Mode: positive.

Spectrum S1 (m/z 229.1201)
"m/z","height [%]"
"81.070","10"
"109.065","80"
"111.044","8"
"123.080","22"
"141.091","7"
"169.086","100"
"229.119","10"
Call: Tentative composition C13H18NaO2+. This ion alone may not settle the call. It comes off at 1.9 min.
Annotated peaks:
81.070 C6H9+
109.065 C7H9O+
111.044 C6H7O2+
141.091 C8H13O2+ (C5H5Na lost)
229.119 C13H18NaO2+ precursor

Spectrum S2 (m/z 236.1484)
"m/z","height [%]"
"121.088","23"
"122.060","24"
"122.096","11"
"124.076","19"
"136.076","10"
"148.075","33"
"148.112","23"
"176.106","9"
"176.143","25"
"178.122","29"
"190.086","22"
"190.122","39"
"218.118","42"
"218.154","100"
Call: Fragments with one fitting formula: 148.112 C10H14N+, 122.096 C8H12N+. It comes off at 1.3 min.

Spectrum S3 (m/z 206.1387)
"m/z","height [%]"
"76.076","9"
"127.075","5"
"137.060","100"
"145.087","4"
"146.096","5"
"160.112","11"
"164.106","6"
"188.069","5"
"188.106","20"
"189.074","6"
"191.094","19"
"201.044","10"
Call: Tentative composition C9H20NO4+. It comes off at 1.4 min.

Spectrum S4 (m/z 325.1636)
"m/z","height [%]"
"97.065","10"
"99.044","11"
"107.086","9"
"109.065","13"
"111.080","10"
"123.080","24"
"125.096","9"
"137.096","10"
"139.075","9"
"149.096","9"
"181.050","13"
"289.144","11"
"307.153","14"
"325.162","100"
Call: C15H26NaO6+; most likely C15H26O6 as [M+Na]+. No structure assigned. It comes off at 3.2 min.
Annotated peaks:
97.065 C6H9O+
99.044 C5H7O2+
107.086 C8H11+
109.065 C7H9O+
111.080 C7H11O+
125.096 C8H13O+
137.096 C9H13O+
139.075 C8H11O2+
149.096 C10H13O+
325.162 C15H26NaO6+ precursor

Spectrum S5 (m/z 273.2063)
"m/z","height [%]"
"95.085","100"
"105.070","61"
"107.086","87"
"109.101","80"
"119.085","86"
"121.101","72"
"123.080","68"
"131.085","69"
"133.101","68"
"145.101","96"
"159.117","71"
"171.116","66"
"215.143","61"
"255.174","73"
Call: C15H29O4+; most likely C15H28O4 as [M+H]+. No structure assigned. It comes off at 4.5 min.
Annotated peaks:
95.085 C7H11+
105.070 C8H9+
107.086 C8H11+
109.101 C8H13+
119.085 C9H11+
131.085 C10H11+
133.101 C10H13+
145.101 C11H13+
159.117 C12H15+
171.116 C13H15+

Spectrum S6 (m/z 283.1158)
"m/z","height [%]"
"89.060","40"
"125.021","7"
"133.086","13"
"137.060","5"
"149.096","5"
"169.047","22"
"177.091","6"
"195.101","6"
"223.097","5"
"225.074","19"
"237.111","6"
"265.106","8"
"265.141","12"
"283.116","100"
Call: C12H20NaO6+; most likely C12H20O6 as [M+Na]+. No structure assigned. It comes off at 1.6 min.
Annotated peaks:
89.060 C4H9O2+
125.021 C4H6NaO3+
133.086 C6H13O3+
137.060 C8H9O2+
149.096 C10H13O+
169.047 C6H10NaO4+
177.091 C11H13O2+
195.101 C11H15O3+ (CH5NaO3 lost)
223.097 C12H15O4+ (H5NaO2 lost)
225.074 C9H14NaO5+ (C3H6O lost)
283.116 C12H20NaO6+ precursor

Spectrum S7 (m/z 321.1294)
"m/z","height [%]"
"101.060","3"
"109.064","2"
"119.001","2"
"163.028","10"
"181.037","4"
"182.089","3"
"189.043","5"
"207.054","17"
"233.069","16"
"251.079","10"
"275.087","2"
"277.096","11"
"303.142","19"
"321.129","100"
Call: Neutral losses: C2H6O to 275.087. Fragments with one fitting formula: 109.064 C7H9O+, 101.060 C5H9O2+. It comes off at 1.8 min.

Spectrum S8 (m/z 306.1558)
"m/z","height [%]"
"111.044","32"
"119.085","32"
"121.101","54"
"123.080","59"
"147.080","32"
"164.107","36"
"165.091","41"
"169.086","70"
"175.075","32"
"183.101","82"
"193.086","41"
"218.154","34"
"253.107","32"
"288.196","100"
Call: The ion is C13H24NO7+. It comes off at 2.6 min.
Annotated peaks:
111.044 C6H7O2+
119.085 C9H11+
147.080 C10H11O+
164.107 C10H14NO+
165.091 C10H13O2+
169.086 C9H13O3+
175.075 C11H11O2+
183.101 C10H15O3+
193.086 C11H13O3+
253.107 C13H17O5+ (2 H2O + NH3 lost)

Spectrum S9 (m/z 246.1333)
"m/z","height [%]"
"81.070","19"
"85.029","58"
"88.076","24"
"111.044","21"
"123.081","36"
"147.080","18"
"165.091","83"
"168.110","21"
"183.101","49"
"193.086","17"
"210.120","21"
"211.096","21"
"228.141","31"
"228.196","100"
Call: Tentative composition C11H20NO5+. This ion alone may not settle the call. It comes off at 2.1 min.
Annotated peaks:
81.070 C6H9+
85.029 C4H5O2+
111.044 C6H7O2+
147.080 C10H11O+ (CH9NO4 lost)
165.091 C10H13O2+ (CH7NO3 lost)
183.101 C10H15O3+ (CH5NO2 lost)
193.086 C11H13O3+ (2 H2O + NH3 lost)
211.096 C11H15O4+ (H2O + NH3 lost)

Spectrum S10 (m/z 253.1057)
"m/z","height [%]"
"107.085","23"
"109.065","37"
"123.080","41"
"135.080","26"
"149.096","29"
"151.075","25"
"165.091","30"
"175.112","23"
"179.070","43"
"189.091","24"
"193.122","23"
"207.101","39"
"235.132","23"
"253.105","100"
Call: Tentative composition C11H18NaO5+. This ion alone may not settle the call. It comes off at 2.7 min.
Annotated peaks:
107.085 C8H11+
109.065 C7H9O+
135.080 C9H11O+
149.096 C10H13O+
151.075 C9H11O2+
165.091 C10H13O2+ (CH5NaO3 lost)
179.070 C10H11O3+ (CH7NaO2 lost)
253.105 C11H18NaO5+ precursor

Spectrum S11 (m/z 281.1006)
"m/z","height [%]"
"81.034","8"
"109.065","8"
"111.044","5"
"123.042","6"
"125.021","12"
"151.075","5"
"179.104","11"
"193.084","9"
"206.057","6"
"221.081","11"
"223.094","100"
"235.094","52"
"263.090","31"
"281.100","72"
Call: Tentative composition C12H18NaO6+. This ion alone may not settle the call. It comes off at 2.0 min.
Annotated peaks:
81.034 C5H5O+
109.065 C7H9O+
111.044 C6H7O2+
123.042 C5H8NaO2+
125.021 C4H6NaO3+
151.075 C9H11O2+
179.104 C9H16NaO2+
193.084 C9H14NaO3+ (C3H4O3 lost)
221.081 C12H13O4+ (H5NaO2 lost)
223.094 C10H16NaO4+ (C2H2O2 lost)
235.094 C11H16NaO4+ (CH2O2 lost)
263.090 C12H16NaO5+ (H2O lost)
281.100 C12H18NaO6+ precursor

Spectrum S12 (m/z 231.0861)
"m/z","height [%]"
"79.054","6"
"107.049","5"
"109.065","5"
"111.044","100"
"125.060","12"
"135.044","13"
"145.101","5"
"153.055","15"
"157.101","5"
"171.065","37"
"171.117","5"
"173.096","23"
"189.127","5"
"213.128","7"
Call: Tentative composition C10H15O6+. It comes off at 2.4 min.
Annotated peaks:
79.054 C6H7+
107.049 C7H7O+
109.065 C7H9O+
111.044 C6H7O2+
125.060 C7H9O2+
135.044 C8H7O2+ (C2H8O4 lost)
153.055 C8H9O3+ (C2H6O3 lost)
171.065 C8H11O4+ (C2H4O2 lost)
Ranked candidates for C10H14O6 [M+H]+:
Protulactone A, CC(=O)OC(C)C1OC2CC(=O)OC2C1O: 0.20
Protulactone B, CC(=O)OC1C(C)OC2CC(=O)OC1C2O: 0.11
CC(=O)OC1COC2C(OC(C)=O)COC12: 0.07
CC(=O)OC1C(C)OC2CC(=O)OC2C1O: 0.03
not listed: 0.59

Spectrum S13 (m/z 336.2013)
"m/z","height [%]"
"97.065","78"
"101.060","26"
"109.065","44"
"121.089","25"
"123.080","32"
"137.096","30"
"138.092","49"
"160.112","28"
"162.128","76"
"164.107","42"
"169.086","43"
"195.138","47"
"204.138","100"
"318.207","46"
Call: Tentative composition C15H30NO7+. This ion alone may not settle the call. It comes off at 2.8 min.
Annotated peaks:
97.065 C6H9O+
101.060 C5H9O2+
109.065 C7H9O+
137.096 C9H13O+
138.092 C8H12NO+
160.112 C11H14N+
162.128 C11H16N+
164.107 C10H14NO+
169.086 C9H13O3+
195.138 C12H19O2+
204.138 C13H18NO+

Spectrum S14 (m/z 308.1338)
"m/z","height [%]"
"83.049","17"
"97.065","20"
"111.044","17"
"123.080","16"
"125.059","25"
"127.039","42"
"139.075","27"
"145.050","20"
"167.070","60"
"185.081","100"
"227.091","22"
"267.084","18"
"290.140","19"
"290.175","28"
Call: Tentative composition C12H22NO8+. It comes off at 1.8 min.
Annotated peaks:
83.049 C5H7O+
97.065 C6H9O+
111.044 C6H7O2+
125.059 C7H9O2+
127.039 C6H7O3+
139.075 C8H11O2+
145.050 C6H9O4+
167.070 C9H11O3+
185.081 C9H13O4+
227.091 C11H15O5+ (CH7NO3 lost)

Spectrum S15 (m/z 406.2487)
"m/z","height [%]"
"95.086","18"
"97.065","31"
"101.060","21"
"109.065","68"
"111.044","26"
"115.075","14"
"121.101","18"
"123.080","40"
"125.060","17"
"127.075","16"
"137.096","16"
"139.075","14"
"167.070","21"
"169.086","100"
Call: Fragments with one fitting formula: 137.096 C9H13O+, 127.075 C7H11O2+, 125.060 C7H9O2+, 115.075 C6H11O2+, 111.044 C6H7O2+, 109.065 C7H9O+, 101.060 C5H9O2+, 97.065 C6H9O+, 95.086 C7H11+. It comes off at 2.9 min.

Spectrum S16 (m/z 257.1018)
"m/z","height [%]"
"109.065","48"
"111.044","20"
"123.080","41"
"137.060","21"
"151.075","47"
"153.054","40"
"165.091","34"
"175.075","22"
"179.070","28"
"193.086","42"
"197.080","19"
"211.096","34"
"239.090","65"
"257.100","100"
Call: Neutral losses: CH2O2 to 211.096, C2H4O2 to 197.080, CH2O2 + H2O to 193.086, C6H10O4 to 111.044. Fragments with one fitting formula: 153.054 C8H9O3+, 111.044 C6H7O2+, 109.065 C7H9O+. It comes off at 1.2 min.

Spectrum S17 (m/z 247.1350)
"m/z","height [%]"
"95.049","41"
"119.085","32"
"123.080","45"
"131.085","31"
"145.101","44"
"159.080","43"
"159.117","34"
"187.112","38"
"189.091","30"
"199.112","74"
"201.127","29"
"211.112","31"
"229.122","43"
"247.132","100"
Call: Unknown. It comes off at 2.5 min.

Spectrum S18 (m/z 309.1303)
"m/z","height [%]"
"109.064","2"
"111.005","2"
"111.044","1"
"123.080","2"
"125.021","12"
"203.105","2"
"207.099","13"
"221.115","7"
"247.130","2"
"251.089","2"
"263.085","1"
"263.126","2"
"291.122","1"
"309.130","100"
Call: Tentative composition C14H22NaO6+. It comes off at 1.9 min.
Annotated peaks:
109.064 C7H9O+
111.005 C3H4NaO3+
111.044 C6H7O2+
125.021 C4H6NaO3+
203.105 C11H16NaO2+
207.099 C10H16NaO3+
221.115 C11H18NaO3+ (C3H4O3 lost)
247.130 C13H20NaO3+ (CH2O3 lost)
251.089 C11H16NaO5+ (C3H6O lost)
263.126 C13H20NaO4+ (CH2O2 lost)
309.130 C14H22NaO6+ precursor

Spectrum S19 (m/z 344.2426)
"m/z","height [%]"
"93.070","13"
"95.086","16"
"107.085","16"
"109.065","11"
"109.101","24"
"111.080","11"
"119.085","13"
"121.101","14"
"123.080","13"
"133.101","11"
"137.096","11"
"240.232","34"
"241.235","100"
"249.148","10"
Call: Fragments with one fitting formula: 137.096 C9H13O+, 133.101 C10H13+, 119.085 C9H11+, 111.080 C7H11O+, 109.101 C8H13+, 109.065 C7H9O+, 107.085 C8H11+, 95.086 C7H11+, 93.070 C7H9+. It comes off at 4.7 min.

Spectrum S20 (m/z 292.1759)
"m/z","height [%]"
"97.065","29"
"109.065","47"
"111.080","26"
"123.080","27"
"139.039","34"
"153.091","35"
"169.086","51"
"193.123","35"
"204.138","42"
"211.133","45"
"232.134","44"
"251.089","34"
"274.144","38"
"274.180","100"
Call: C13H26NO6+; most likely C13H25NO6 as [M+H]+. No structure assigned. A better scan would help confirm this. It comes off at 2.3 min.
Annotated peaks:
97.065 C6H9O+
109.065 C7H9O+
111.080 C7H11O+
139.039 C7H7O3+
153.091 C9H13O2+
193.123 C12H17O2+ (CH9NO4 lost)
211.133 C12H19O3+ (CH7NO3 lost)
Ranked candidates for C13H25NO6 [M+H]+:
O=C(O)CCCCCCCC(=O)NC(CO)(CO)CO (in silico): 0.16
not listed: 0.84

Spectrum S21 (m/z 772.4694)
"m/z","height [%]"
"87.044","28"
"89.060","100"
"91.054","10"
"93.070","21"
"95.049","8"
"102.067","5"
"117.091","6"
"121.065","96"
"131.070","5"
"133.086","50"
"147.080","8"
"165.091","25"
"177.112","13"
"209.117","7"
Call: [M+NH4]+ of C36H66O16, probably OCCOCCOCCOCCOCCOCCOCCOCCOCCOCCOCCOCCOCCOCCOCCOc1ccccc1. Likely class: Phenol ethers. It comes off at 4.2 min.
Annotated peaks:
87.044 C4H7O2+
89.060 C4H9O2+ from *CCOCCO
91.054 C7H7+
93.070 C7H9+
95.049 C6H7O+ from *Oc1ccccc1
117.091 C6H13O2+
121.065 C8H9O+ from *CCOc1ccccc1
131.070 C6H11O3+
133.086 C6H13O3+ from *CCOCCOCCO
147.080 C10H11O+
165.091 C10H13O2+ from *CCOCCOc1ccccc1
177.112 C8H17O4+ from *CCOCCOCCOCCO
209.117 C12H17O3+ from *CCOCCOCCOc1ccccc1
Ranked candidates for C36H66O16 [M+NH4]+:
OCCOCCOCCOCCOCCOCCOCCOCCOCCOCCOCCOCCOCCOCCOCCOc1ccccc1: 0.72
not listed: 0.28

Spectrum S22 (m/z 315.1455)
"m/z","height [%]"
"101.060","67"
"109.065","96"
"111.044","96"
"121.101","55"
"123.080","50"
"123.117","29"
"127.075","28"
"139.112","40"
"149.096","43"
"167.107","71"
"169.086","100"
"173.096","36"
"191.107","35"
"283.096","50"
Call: C15H23O7+; most likely C15H22O7 as [M+H]+. No structure assigned. It comes off at 3.2 min.
Annotated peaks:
101.060 C5H9O2+
109.065 C7H9O+
111.044 C6H7O2+
123.117 C9H15+
127.075 C7H11O2+
139.112 C9H15O+
149.096 C10H13O+
167.107 C10H15O2+
169.086 C9H13O3+
173.096 C12H13O+
191.107 C12H15O2+

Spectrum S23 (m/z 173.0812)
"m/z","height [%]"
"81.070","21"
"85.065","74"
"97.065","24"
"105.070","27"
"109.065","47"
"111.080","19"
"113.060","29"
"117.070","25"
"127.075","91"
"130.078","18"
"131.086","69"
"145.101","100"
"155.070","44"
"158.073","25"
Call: Tentative composition C8H13O4+. This spectrum alone may not be enough to confirm it. It comes off at 2.5 min.
Annotated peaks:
81.070 C6H9+ (C2H4O4 lost)
85.065 C5H9O+ (C3H4O3 lost)
97.065 C6H9O+ (C2H4O3 lost)
109.065 C7H9O+ (CH2O2 + H2O lost)
111.080 C7H11O+ (CH2O3 lost)
113.060 C6H9O2+ (C2H4O2 lost)
127.075 C7H11O2+ (CH2O2 lost)
155.070 C8H11O3+ (H2O lost)

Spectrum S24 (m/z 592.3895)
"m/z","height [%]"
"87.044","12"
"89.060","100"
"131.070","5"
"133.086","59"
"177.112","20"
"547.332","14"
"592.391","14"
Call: C26H58NO13+; most likely C26H54O13 as [M+NH4]+. No structure assigned. It comes off at 2.9 min.
Annotated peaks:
87.044 C4H7O2+
89.060 C4H9O2+
131.070 C6H11O3+
133.086 C6H13O3+
177.112 C8H17O4+
547.332 C24H51O13+ (C2H7N lost)
592.391 C26H58NO13+ precursor
Ranked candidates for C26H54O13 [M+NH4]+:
CCOCCOCCOCCOCCOCCOCCOCCOCCOCCOCCOCCOCCO: 0.43
OCCOCCOCCOCCOCCOCCCCOCCOCCOCCOCCOCCOCCO: 0.05
not listed: 0.52

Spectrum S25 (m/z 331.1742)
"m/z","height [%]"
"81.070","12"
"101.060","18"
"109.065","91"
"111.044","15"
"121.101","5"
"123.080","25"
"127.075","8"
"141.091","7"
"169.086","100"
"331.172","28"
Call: Tentative composition C16H27O7+. It comes off at 2.6 min.
Annotated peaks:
81.070 C6H9+
101.060 C5H9O2+
109.065 C7H9O+
111.044 C6H7O2+
127.075 C7H11O2+
141.091 C8H13O2+
169.086 C9H13O3+
331.172 C16H27O7+ precursor

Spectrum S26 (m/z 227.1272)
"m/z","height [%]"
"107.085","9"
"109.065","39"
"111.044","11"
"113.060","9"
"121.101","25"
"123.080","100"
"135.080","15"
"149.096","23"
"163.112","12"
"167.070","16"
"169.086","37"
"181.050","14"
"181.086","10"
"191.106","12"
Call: C12H19O4+; most likely C12H18O4 as [M+H]+. No structure assigned. It comes off at 2.4 min.
Annotated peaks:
107.085 C8H11+
109.065 C7H9O+
111.044 C6H7O2+
113.060 C6H9O2+
135.080 C9H11O+ (C3H8O3 lost)
149.096 C10H13O+ (C2H6O3 lost)
163.112 C11H15O+ (CH2O2 + H2O lost)
167.070 C9H11O3+ (C3H8O lost)
169.086 C9H13O3+ (C3H6O lost)
181.086 C10H13O3+ (C2H6O lost)
191.106 C12H15O2+ (2 H2O lost)

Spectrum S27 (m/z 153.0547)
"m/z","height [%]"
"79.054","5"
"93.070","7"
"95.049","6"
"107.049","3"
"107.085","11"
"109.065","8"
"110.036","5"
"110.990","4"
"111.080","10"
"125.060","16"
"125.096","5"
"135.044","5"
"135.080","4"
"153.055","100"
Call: C8H9O3+; most likely C8H8O3 as [M+H]+. No structure assigned. It comes off at 1.9 min.
Annotated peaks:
79.054 C6H7+ (C2H2O3 lost)
95.049 C6H7O+ (C2H2O2 lost)
107.049 C7H7O+ (CH2O2 lost)
109.065 C7H9O+ (CO2 lost)
110.036 C6H6O2+•
125.060 C7H9O2+ (CO lost)
135.044 C8H7O2+ (H2O lost)
153.055 C8H9O3+ precursor
Ranked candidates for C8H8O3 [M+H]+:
Vanillin, COc1cc(C=O)ccc1O: 0.09
2-Hydroxy-5-methoxybenzaldehyde, COc1ccc(O)c(C=O)c1: 0.08
Ortho-Vanillin, COc1cccc(C=O)c1O: 0.05
2-hydroxy-4-methoxybenzaldehyde, COc1ccc(C=O)c(O)c1: 0.04
not listed: 0.74

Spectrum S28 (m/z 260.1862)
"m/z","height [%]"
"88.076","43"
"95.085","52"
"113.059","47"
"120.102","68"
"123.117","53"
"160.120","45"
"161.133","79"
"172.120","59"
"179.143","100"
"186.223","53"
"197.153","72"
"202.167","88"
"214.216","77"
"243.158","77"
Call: Tentative composition C13H26NO4+. It comes off at 4.0 min.
Annotated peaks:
88.076 C4H10NO+
95.085 C7H11+
113.059 C6H9O2+
120.102 C5H14NO2+
123.117 C9H15+
161.133 C12H17+ (CH9NO4 lost)
179.143 C12H19O+ (CH7NO3 lost)
197.153 C12H21O2+ (CH5NO2 lost)
243.158 C13H23O4+ (NH3 lost)

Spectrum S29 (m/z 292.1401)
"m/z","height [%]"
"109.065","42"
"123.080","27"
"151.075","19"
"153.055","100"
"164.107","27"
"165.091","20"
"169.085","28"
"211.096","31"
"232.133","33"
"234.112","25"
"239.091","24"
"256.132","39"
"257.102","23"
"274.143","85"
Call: Neutral losses: H2O + NH3 to 257.102. Fragments with one fitting formula: 109.065 C7H9O+. It comes off at 1.3 min.

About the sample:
Species named by the depositors: Homo sapiens
MS platform: Q Exactive
Study design: Surface swabs from homes were collected with ethanol-moistened swabs and extracted with ethanol to characterise the chemistry of the indoor human habitat. Runs are swab samples from surfaces plus solvent blanks.
Setting: house
Material: surface swab
Extract: ethanol
Title: Homechem LCMS data
Tags: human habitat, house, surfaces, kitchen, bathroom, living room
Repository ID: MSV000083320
